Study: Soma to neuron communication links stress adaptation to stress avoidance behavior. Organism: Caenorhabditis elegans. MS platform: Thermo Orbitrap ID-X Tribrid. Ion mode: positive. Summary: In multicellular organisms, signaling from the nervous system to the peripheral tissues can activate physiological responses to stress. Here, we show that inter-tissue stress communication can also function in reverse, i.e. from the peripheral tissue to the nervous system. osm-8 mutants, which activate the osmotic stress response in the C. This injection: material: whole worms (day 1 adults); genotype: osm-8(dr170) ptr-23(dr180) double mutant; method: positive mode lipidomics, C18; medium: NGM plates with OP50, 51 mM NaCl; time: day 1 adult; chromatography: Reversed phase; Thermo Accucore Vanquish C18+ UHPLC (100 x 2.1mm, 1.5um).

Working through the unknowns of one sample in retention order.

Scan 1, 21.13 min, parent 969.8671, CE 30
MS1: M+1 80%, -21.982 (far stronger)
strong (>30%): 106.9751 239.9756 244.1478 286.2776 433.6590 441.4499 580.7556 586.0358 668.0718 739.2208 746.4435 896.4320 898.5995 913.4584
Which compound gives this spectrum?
Best ion formula, uncertain: C62H114NO6+. The selected precursor is its M+1 isotope peak.

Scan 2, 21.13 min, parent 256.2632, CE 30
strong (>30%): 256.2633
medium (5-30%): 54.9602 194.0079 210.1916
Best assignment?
Best ion formula, uncertain: C16H34NO+. Possibly formed in the source.

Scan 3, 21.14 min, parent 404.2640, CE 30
strong (>30%): 88.1120 [C5H14N+]
medium (5-30%): 56.9553 71.3512 102.1274 [C6H16N+] 115.6972 368.5076
What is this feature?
Best ion formula, uncertain: C20H38NO7+. A better scan would help confirm this. Confidence 0.88.

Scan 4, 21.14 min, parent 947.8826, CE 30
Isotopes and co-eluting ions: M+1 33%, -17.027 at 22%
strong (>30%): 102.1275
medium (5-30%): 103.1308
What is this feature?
Best ion formula, uncertain: C60H116NO6+. The selected precursor is its M+1 isotope peak. Confidence 0.87.

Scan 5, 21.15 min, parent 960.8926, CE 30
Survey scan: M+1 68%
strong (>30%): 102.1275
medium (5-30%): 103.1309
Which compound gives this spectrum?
Best ion formula, uncertain: C61H118NO6+. A better scan would help confirm this. Confidence 0.71.

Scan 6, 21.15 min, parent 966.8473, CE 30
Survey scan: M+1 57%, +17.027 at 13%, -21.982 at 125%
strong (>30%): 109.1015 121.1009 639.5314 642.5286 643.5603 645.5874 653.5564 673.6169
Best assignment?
Best ion formula, uncertain: C62H112NO6+.

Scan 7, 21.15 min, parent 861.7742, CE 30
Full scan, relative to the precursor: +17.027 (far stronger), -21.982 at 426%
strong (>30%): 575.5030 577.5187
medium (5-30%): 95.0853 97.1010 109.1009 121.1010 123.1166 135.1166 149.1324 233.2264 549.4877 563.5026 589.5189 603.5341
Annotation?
Best ion formula, uncertain: C54H102NO6+.

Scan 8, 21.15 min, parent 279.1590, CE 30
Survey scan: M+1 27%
strong (>30%): 149.0231 [C8H5O3+]
medium (5-30%): 66.1011
What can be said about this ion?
Likely formula C16H22O4 ([M+H]+, ion C16H23O4+). Class: Benzene and substituted derivatives. A better scan would help confirm this. Confidence 0.71.
Candidates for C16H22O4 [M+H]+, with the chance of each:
  Dibutyl phthalate, CCCCOC(=O)c1ccccc1C(=O)OCCCC, p=23%
  Diisobutyl phthalate, CC(C)COC(=O)c1ccccc1C(=O)OCC(C)C, p=5%
  Octyl hydrogen phthalate, CCCCCCCCOC(=O)c1ccccc1C(=O)O, p=5%
  something else, p=67%
